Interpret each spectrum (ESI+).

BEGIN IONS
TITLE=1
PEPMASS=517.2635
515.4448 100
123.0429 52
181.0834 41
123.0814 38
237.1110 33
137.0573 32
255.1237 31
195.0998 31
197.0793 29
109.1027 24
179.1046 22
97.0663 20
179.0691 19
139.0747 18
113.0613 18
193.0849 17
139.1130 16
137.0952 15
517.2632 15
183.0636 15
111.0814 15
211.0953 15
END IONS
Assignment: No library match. No formula scored well. Small ions: 113.0613 C6H9O2+, 109.1027 C8H13+, 97.0663 C6H9O+. RT = 9.7 min

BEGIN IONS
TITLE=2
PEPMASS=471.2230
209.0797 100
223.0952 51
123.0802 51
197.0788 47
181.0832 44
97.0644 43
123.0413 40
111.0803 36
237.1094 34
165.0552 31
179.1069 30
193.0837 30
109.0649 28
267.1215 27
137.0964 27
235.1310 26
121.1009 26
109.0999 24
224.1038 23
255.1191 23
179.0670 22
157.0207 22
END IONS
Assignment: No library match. No formula scored well. RT = 7.5 min

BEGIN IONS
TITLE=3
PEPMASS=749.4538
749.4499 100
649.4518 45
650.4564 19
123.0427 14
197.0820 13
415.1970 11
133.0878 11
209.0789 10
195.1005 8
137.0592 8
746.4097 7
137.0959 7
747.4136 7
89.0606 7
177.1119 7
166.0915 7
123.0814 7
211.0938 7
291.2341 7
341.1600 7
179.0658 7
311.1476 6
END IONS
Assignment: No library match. No formula scored well. Small ions: 89.0606 C4H9O2+. Often a marker: 89.0606 (polyethylene glycol unit); isomers are possible. RT = 7.4 min

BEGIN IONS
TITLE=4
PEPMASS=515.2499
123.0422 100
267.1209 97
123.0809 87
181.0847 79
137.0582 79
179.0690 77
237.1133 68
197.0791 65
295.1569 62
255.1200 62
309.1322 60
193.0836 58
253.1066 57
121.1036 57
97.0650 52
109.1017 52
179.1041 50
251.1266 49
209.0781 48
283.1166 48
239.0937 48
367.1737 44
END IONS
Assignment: Tentative composition C21H35N6O9+. The call may need more than this one scan. RT = 7.5 min

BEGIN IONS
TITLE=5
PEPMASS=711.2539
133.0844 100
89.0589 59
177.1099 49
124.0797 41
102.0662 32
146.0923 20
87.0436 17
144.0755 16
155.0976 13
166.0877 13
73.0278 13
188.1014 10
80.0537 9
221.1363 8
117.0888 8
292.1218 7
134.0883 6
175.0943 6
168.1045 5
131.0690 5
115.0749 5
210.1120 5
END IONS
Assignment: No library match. No formula scored well. Small ions: 89.0589 C4H9O2+, 87.0436 C4H7O2+, 73.0278 C3H5O2+. Often a marker: 89.0589 (polyethylene glycol unit); isomers are possible. RT = 5.6 min

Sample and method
Sample origin: Homo sapiens
MS platform: maXis
Sample: method: C18 RP-UHPLC, positive ESI, Bruker maXis Impact HD; extract: 90% ethanol, resuspended in 50% methanol; material: feces (swab extract)
Data set: feeding study
